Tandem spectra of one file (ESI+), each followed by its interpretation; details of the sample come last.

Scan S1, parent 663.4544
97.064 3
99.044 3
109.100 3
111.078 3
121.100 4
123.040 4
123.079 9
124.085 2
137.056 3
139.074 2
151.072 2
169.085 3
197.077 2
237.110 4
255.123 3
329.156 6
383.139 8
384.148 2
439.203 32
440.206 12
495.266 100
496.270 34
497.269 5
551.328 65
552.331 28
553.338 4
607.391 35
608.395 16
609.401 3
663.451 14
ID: The ion is C42H64O4P+. Observed at 11.5 min.

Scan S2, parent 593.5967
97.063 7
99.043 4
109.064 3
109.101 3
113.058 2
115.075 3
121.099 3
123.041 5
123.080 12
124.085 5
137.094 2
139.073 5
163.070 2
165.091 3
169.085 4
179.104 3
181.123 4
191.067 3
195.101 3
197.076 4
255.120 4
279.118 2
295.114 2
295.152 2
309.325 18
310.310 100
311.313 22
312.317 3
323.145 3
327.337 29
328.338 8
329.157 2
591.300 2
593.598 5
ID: The ion is C38H77N2O2+. This scan alone may not settle the call. Observed at 11.4 min.

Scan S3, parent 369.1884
93.069 17 C7H9+
95.048 12 C6H7O+
95.083 16
97.063 29 C6H9O+
99.043 19 C5H7O2+
107.084 27 C8H11+
109.062 20 C5H10NaO+
109.099 33
111.082 14
113.058 18 C6H9O2+
119.083 15
121.060 14
121.100 21 C9H13+
123.040 19
123.078 100
123.119 13
124.085 40
133.100 14 C10H13+
137.055 14
137.094 50 C9H13O+
139.073 16 C8H11O2+
139.113 14
141.088 23 C6H14NaO2+
151.145 13
163.112 16
175.111 12 C12H15O+
177.123 14 C10H18NaO+
179.066 24 C8H12NaO3+
181.083 20
183.062 26 C7H12NaO4+
209.077 33
221.114 20
223.092 20
237.109 34
255.119 26
369.186 22 C17H30NaO7+ precursor
ID: Best ion formula, uncertain: C17H30NaO7+. This ion alone may not settle the call. Observed at 11.0 min.

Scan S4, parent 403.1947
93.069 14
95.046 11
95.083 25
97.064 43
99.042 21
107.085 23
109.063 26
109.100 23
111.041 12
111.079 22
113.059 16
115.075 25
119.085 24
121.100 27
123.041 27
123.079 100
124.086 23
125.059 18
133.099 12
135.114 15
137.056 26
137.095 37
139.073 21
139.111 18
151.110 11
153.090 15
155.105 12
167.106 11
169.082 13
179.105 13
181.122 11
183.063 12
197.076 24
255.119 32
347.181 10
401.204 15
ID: By mass alone: 167.106 C10H15O2+, 153.090 C9H13O2+, 139.111 C9H15O+, 137.095 C9H13O+, 125.059 C7H9O2+, 124.086 C6H10N3+, 121.100 C9H13+, 113.059 C6H9O2+, 109.100 C8H13+, 107.085 C8H11+, 97.064 C6H9O+, 93.069 C7H9+. No confident formula. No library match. Observed at 11.1 min.

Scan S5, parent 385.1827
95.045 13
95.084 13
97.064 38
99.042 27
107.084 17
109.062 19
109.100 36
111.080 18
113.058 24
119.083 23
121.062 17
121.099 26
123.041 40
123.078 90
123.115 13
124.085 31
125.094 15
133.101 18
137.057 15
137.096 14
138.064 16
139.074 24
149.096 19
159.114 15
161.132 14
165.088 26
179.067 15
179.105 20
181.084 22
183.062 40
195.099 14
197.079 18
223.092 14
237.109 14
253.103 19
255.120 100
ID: By mass alone: 133.101 C10H13+, 123.115 C9H15+, 111.080 C7H11O+, 107.084 C8H11+, 97.064 C6H9O+. No confident formula. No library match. Observed at 11.1 min.

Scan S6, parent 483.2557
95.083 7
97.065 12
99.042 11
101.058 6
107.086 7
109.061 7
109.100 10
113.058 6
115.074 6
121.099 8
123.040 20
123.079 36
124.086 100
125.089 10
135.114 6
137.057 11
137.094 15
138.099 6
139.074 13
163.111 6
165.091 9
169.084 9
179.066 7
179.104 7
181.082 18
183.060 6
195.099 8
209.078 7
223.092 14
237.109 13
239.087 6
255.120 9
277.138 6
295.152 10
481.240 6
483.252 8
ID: By mass alone: 163.111 C11H15O+, 124.086 C6H10N3+, 115.074 C6H11O2+, 113.058 C6H9O2+. No confident formula. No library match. Observed at 11.3 min.

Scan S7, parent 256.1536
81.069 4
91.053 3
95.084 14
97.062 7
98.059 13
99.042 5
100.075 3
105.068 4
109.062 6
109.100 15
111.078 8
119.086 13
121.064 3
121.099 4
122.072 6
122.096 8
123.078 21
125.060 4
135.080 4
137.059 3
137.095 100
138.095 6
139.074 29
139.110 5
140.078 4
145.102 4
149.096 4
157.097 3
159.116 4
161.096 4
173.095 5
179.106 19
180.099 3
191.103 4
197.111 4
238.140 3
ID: Formula candidates: C13H22NO4+, score 0.86. Top candidate: [M+H]+ of C13H21NO4. If C13H22NO4+: peaks explained: 173.095 C12H13O+, 139.110 C9H15O+, 139.074 C8H11O2+, 137.095 C9H13O+, 122.096 C8H12N+, 109.100 C8H13+, 98.059 C5H8NO+, 95.084 C7H11+. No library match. Observed at 11.5 min.

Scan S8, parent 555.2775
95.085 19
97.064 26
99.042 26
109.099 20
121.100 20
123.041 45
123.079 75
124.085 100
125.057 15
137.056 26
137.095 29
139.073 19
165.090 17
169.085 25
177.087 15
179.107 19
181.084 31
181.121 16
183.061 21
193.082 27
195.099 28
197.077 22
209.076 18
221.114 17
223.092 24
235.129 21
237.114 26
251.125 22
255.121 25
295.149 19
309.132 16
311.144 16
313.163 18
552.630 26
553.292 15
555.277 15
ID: By mass alone: 169.085 C9H13O3+, 137.095 C9H13O+, 121.100 C9H13+, 97.064 C6H9O+, 95.085 C7H11+. No confident formula. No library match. Observed at 11.4 min.

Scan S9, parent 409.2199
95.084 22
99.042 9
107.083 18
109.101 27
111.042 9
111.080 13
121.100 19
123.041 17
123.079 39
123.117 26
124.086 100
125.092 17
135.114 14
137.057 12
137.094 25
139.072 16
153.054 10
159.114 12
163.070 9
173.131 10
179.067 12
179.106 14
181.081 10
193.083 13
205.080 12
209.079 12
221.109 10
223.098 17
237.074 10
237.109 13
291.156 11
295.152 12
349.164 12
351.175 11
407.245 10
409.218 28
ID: By mass alone: 173.131 C13H17+, 124.086 C6H10N3+, 121.100 C9H13+, 111.080 C7H11O+, 109.101 C8H13+. No confident formula. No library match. Observed at 11.2 min.

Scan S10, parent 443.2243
95.085 11 C7H11+
97.064 25 C6H9O+
101.058 14 C5H9O2+
109.064 22 C7H9O+
111.079 18 C7H11O+
119.086 11
121.061 10 C6H10NaO+
121.099 31
123.041 38
123.079 54
123.115 11
124.086 100
125.088 11
137.055 11
137.094 36 C9H13O+
139.073 26 C8H11O2+
153.089 17 C9H13O2+
161.093 12 C9H14NaO+
169.085 11 C9H13O3+
177.090 13 C11H13O2+
179.069 16 C10H11O3+
179.105 12 C11H15O2+
181.084 29
181.121 11 C11H17O2+
183.062 25 C7H12NaO4+
195.100 20
197.077 22
209.079 12
223.093 15
235.130 11 C14H19O3+
237.110 22
237.144 20 C12H22NaO3+
253.099 12
255.118 34
313.158 11
443.223 22 C20H36NaO9+ precursor
ID: Best ion formula, uncertain: C20H36NaO9+. This scan alone may not settle the call. Observed at 11.0 min.

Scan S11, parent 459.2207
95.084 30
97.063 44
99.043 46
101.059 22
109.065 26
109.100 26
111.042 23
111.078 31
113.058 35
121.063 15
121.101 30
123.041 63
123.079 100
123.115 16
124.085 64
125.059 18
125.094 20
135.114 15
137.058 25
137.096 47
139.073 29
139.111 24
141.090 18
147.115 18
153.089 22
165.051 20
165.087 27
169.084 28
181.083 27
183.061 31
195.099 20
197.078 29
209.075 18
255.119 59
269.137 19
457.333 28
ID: Precursor loses C12H20O10 to 135.114. By mass alone: 147.115 C11H15+, 141.090 C8H13O2+, 125.059 C7H9O2+, 124.085 C6H10N3+, 121.101 C9H13+, 109.100 C8H13+, 101.059 C5H9O2+, 99.043 C5H7O2+. No confident formula. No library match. Observed at 11.1 min.

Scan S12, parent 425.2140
93.070 11 C7H9+
95.084 16 C7H11+
97.064 14 C6H9O+
107.083 10
109.100 30 C8H13+
111.042 11 C6H7O2+
111.079 19 C7H11O+
113.057 14 C4H10NaO2+
121.099 12
123.041 24
123.079 65
123.114 13
124.086 100
125.090 16
135.115 10 C10H15+
137.056 12
137.094 29 C9H13O+
137.130 10
139.074 17 C8H11O2+
165.088 11
177.087 12 C9H14NaO2+
179.068 18 C10H11O3+
179.105 13 C11H15O2+
181.083 14
183.062 11 C7H12NaO4+
191.104 10 C10H16NaO2+
193.082 17 C9H14NaO3+
195.102 11
197.077 11
223.093 16
235.131 16 C14H19O3+
237.109 19
255.121 11
295.155 17
423.235 11
425.214 11 C20H34NaO8+ precursor
ID: Ion C20H34NaO8+, likely [M+Na]+ of C20H34O8; structure open. This scan alone may not settle the call. Observed at 11.1 min.

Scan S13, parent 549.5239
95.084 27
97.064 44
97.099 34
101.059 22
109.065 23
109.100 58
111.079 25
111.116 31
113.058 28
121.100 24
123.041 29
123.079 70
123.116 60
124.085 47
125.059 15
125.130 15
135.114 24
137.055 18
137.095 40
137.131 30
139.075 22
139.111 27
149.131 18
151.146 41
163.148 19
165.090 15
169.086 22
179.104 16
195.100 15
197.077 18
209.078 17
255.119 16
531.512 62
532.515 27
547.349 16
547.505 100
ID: By mass alone: 165.090 C10H13O2+, 149.131 C11H17+, 139.111 C9H15O+, 139.075 C8H11O2+, 137.131 C10H17+, 137.095 C9H13O+, 125.059 C7H9O2+, 123.116 C9H15+, 121.100 C9H13+, 111.116 C8H15+, 109.100 C8H13+, 101.059 C5H9O2+, 97.064 C6H9O+, 95.084 C7H11+. No confident formula. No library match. Observed at 10.9 min.

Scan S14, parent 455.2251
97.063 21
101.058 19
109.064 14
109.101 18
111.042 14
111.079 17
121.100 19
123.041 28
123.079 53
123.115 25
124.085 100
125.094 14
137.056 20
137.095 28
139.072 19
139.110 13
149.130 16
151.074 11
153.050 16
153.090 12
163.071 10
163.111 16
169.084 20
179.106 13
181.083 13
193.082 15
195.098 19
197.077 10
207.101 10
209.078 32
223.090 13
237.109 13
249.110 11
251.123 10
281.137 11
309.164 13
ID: By mass alone: 163.111 C11H15O+, 153.090 C9H13O2+, 151.074 C9H11O2+, 139.110 C9H15O+, 137.095 C9H13O+, 121.100 C9H13+, 109.064 C7H9O+. No confident formula. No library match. Observed at 11.3 min.

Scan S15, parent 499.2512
95.083 21
97.064 24 C6H9O+
99.080 14 C6H11O+
109.099 22 C8H13+
111.079 20 C7H11O+
115.074 14 C6H11O2+
121.061 15 C6H10NaO+
121.099 14
123.041 40
123.079 100
124.085 100
125.092 19 C6H14NaO+
137.056 26
137.095 23 C9H13O+
139.073 23
139.112 15
163.073 17
169.082 15 C7H14NaO3+
177.089 17 C11H13O2+
179.105 18 C11H15O2+
181.084 47
181.120 15 C11H17O2+
183.061 17 C7H12NaO4+
191.067 15 C9H12NaO3+
195.101 20
197.077 30
223.092 15
235.131 15 C14H19O3+
237.108 16
253.103 16 C11H18NaO5+
253.142 17 C14H21O4+
255.119 42
267.124 18
293.137 15
497.232 17
499.246 16 C23H40NaO10+ precursor
ID: Best ion formula, uncertain: C23H40NaO10+. Observed at 11.2 min.

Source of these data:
Study organism: Homo sapiens
Instrument: maXis
Method: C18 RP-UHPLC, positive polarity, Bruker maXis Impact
Extract: ethanol
Project: CIAO C18-LC-MS/MS Positive Polarity
Repository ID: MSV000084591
